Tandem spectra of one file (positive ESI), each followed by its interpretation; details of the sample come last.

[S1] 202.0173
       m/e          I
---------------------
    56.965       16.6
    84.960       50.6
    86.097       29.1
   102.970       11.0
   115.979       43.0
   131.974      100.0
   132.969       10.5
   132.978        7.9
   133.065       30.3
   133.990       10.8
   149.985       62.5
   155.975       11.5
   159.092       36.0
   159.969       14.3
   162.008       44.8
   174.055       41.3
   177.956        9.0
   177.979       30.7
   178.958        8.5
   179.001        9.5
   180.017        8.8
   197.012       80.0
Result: Losses from the precursor: C2H6O to 155.975. Formula: undetermined. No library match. RT = 2.8 min

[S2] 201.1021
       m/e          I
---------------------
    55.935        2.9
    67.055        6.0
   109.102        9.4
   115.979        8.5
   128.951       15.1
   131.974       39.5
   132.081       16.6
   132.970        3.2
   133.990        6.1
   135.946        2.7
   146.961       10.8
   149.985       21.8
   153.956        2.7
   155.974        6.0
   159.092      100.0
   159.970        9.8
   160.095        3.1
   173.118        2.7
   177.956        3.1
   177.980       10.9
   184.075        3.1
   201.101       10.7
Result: Losses from the precursor: C2H2O to 159.092. Ion formula probably C12H13N2O+. May be an in-source fragment. Confidence 0.76. RT = 2.9 min

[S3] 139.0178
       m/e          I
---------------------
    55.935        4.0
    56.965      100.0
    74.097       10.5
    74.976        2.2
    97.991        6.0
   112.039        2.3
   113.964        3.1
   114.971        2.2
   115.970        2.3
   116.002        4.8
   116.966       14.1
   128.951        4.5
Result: Likely inorganic or metal-containing ion. Confidence 0.80. RT = 2.7 min

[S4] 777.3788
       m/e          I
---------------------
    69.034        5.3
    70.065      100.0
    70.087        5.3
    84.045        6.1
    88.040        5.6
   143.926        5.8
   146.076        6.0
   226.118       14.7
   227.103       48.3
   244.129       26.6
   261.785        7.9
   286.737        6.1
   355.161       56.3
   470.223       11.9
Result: By mass alone: 88.040 C3H6NO2+, 84.045 C4H6NO+, 70.065 C4H8N+, 69.034 C4H5O+. Possible markers: 70.065 (proline immonium). Formula: undetermined. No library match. RT = 2.6 min

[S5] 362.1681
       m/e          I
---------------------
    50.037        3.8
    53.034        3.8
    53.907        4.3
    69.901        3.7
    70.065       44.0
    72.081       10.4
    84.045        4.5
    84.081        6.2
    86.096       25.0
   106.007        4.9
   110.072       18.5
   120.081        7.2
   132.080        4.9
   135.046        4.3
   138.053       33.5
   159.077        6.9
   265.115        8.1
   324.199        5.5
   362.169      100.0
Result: [M+Na]+ of C16H25N3O5; a weak lead is CCC(C)C(NC(=O)C1CCC(=O)N1)C(=O)N1CCCC1C(=O)O or something close to it. Another ion of the same compound would help confirm this. Confidence 0.55. RT = 2.7 min

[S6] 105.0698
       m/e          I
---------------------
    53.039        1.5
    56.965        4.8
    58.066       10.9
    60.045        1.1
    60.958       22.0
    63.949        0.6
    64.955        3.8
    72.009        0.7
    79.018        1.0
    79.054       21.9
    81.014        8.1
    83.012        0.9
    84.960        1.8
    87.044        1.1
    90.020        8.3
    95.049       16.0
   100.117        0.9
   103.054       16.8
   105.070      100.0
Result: Ion formula C8H9+; adduct and structure open. RT = 3.0 min

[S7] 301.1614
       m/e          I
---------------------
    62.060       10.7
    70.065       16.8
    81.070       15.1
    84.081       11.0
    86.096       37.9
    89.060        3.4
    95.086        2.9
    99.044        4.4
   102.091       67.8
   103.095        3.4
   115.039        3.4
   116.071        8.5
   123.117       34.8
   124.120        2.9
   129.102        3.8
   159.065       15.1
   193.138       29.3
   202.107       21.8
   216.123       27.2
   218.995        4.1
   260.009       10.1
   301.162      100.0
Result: By mass alone: 123.117 C9H15+, 102.091 C5H12NO+, 99.044 C5H7O2+, 86.096 C5H12N+, 84.081 C5H10N+, 81.070 C6H9+, 70.065 C4H8N+, 62.060 C2H8NO+. Possible markers: 86.096 (leucine or isoleucine immonium), 84.081 (lysine or pipecolate immonium), 70.065 (proline immonium). Formula: undetermined. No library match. RT = 2.6 min

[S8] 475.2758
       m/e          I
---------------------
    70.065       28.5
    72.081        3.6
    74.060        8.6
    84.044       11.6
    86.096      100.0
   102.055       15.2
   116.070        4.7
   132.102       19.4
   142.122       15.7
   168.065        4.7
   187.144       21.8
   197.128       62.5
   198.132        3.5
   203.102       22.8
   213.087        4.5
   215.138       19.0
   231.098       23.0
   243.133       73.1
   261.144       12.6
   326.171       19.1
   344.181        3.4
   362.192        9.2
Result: Assigned ions: 243.133 C11H19N2O4+, 197.128 C10H17N2O2+, 86.096 C5H12N+. C21H39N4O8+; most likely C21H38N4O8 as [M+H]+. No structure assigned. Confidence 0.84. RT = 2.5 min

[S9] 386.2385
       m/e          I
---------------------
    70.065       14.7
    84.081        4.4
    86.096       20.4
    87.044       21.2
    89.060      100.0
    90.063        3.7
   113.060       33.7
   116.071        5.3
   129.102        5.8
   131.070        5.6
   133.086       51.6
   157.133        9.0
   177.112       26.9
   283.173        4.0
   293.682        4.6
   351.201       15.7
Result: Losses from the precursor: H2O + NH3 to 351.201. Ion formula C16H36NO9+; adduct and structure open. This scan alone may not settle the call. Confidence 0.96. RT = 2.7 min

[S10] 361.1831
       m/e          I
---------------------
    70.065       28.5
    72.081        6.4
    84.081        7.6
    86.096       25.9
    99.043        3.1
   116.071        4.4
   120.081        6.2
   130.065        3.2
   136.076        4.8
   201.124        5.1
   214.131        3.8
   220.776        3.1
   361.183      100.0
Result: By mass alone: 136.076 C8H10NO+, 130.065 C9H8N+, 120.081 C8H10N+, 116.071 C5H10NO2+, 86.096 C5H12N+, 84.081 C5H10N+, 72.081 C4H10N+, 70.065 C4H8N+. Possible markers: 136.076 (tyrosine immonium), 120.081 (phenylalanine immonium), 86.096 (leucine or isoleucine immonium). Formula: undetermined. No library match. RT = 2.9 min

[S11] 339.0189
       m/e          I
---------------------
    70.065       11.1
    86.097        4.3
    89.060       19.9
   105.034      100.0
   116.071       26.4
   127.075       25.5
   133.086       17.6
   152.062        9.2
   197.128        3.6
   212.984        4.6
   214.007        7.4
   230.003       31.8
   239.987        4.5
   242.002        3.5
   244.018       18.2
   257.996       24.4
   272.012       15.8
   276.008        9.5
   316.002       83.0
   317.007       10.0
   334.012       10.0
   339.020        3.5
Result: Probably not a sample metabolite as such: iron adduct ion, FeC16H13NO4+. Confidence 0.54. RT = 2.8 min

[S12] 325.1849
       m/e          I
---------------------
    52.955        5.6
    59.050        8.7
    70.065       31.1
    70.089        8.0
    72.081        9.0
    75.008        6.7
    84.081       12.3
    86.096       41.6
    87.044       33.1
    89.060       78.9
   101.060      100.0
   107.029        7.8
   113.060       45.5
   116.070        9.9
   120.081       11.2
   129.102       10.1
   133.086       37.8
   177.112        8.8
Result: By mass alone: 120.081 C8H10N+, 113.060 C6H9O2+, 101.060 C5H9O2+, 89.060 C4H9O2+, 87.044 C4H7O2+, 86.096 C5H12N+, 84.081 C5H10N+, 70.065 C4H8N+. Possible markers: 89.060 (polyethylene glycol unit), 86.096 (leucine or isoleucine immonium), 70.065 (proline immonium). Tentative formulas, best first: C15H25N4O4+ 0.09. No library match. RT = 2.5 min

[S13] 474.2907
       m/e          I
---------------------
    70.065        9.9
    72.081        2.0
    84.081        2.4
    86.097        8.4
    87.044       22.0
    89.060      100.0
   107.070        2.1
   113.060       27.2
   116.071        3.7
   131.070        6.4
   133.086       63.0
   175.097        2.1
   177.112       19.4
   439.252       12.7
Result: Fragment formulas: 133.086 C6H13O3+, 113.060 C6H9O2+, 89.060 C4H9O2+. C20H44NO11+; most likely C20H40O11 as [M+NH4]+. No structure assigned. Confidence 0.90. RT = 2.9 min.
Ranked candidates for C20H40O11 [M+NH4]+: O=C(O)CCCOCCOCCOCCOCCOCCOCCOCCOCCO (in silico): 7%; COC(=O)CCOCCOCCOCCOCCOCCOCCOCCOCCO: 6%; other: 87%

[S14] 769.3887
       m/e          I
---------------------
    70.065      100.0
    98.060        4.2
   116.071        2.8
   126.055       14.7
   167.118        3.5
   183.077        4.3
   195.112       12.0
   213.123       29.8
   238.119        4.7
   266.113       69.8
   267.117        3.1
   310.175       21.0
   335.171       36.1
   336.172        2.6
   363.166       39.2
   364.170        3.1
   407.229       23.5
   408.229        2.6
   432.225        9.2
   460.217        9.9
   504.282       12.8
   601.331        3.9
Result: Ion formula probably C42H53N6O8+. Confidence 0.60. RT = 2.5 min.
Ranked candidates for C42H52N6O8 [M+H]+: CCC(NC(=O)OC)C(=O)N1CCCC1C(=O)Nc1ccc(CC(c2ccccc2)c2ccc(NC(=O)C3CCCN3C(=O)C(CC)NC(=O)OC)cc2)cc1: 15%; other: 85%

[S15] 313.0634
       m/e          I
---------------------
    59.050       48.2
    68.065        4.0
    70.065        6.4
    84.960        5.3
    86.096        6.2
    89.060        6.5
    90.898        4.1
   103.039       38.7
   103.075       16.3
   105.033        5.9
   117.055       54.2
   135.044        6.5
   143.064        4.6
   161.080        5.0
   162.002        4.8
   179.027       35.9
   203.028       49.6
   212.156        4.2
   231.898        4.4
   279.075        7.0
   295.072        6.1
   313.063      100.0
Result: Losses from the precursor: H2S to 279.075. By mass alone: 117.055 C5H9O3+, 103.075 C5H11O2+, 103.039 C4H7O3+, 89.060 C4H9O2+, 86.096 C5H12N+, 70.065 C4H8N+, 59.050 C3H7O+. Tentative formulas, best first: C16H13N2O3S+ 0.72; C10H14N2NaO8+ 0.25. Top candidate: [M+H]+ of C16H12N2O3S. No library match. RT = 2.8 min

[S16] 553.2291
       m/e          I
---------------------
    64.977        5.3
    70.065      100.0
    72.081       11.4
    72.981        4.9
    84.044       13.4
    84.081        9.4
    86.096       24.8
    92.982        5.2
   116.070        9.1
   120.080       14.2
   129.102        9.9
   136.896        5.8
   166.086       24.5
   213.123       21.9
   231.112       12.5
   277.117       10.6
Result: By mass alone: 129.102 C6H13N2O+, 120.080 C8H10N+, 116.070 C5H10NO2+, 86.096 C5H12N+, 84.081 C5H10N+, 84.044 C4H6NO+, 72.081 C4H10N+, 70.065 C4H8N+. Possible markers: 86.096 (leucine or isoleucine immonium), 70.065 (proline immonium). Formula: undetermined. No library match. RT = 2.6 min

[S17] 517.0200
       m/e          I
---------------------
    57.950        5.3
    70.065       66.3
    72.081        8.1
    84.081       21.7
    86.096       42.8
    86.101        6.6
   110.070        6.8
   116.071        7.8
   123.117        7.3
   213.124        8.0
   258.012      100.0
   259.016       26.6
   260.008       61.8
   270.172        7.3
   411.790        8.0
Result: By mass alone: 123.117 C9H15+, 116.071 C5H10NO2+, 86.096 C5H12N+, 84.081 C5H10N+, 72.081 C4H10N+, 70.065 C4H8N+. Possible markers: 86.096 (leucine or isoleucine immonium), 84.081 (lysine or pipecolate immonium), 70.065 (proline immonium). Tentative formulas, best first: C18H17N2O12S2+ 0.17. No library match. RT = 2.7 min

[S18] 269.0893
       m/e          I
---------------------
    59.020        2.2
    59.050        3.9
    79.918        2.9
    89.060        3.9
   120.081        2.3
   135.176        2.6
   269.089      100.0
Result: Ion formula probably C13H14N2NaO3+. Another ion of the same compound would help confirm this. Confidence 0.74. RT = 2.9 min

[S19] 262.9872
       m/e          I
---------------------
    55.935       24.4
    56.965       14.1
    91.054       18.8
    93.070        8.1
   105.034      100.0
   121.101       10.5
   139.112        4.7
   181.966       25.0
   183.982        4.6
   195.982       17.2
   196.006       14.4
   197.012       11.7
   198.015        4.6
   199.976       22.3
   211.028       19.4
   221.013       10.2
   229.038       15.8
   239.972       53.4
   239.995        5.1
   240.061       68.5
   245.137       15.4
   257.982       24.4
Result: Formula: undetermined. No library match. RT = 2.8 min

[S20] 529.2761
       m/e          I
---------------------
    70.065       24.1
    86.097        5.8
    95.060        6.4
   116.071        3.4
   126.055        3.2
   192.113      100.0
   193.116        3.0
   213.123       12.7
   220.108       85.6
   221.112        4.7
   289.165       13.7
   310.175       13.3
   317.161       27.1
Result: By mass alone: 95.060 C5H7N2+, 86.097 C5H12N+, 70.065 C4H8N+. Possible markers: 70.065 (proline immonium). Formula: undetermined. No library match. RT = 2.6 min

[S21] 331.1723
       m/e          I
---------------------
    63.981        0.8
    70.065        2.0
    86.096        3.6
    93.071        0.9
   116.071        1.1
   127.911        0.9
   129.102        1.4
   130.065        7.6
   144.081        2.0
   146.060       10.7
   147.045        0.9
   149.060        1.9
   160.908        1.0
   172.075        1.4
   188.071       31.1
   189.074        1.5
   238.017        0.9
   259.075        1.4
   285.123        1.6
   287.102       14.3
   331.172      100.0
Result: By mass alone: 144.081 C10H10N+, 130.065 C9H8N+, 86.096 C5H12N+, 70.065 C4H8N+. Possible markers: 130.065 (indole methylene). Formula: undetermined. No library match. RT = 2.9 min

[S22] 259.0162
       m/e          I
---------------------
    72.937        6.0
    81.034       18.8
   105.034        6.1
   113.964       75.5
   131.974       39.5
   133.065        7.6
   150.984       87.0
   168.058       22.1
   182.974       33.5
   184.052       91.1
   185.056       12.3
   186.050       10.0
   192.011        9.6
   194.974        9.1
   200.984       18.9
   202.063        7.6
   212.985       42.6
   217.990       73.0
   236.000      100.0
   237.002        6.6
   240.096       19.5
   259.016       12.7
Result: Likely inorganic or metal-containing ion. Confidence 0.80. RT = 2.8 min

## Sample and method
Species: Homo sapiens
Instrument: Q Exactive
Preparation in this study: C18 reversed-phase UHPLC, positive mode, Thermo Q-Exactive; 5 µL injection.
Sample: method: C18 reversed-phase, positive mode, Q Exactive; time: 19:00
Data set: SEED - - part 1 Jan 2018
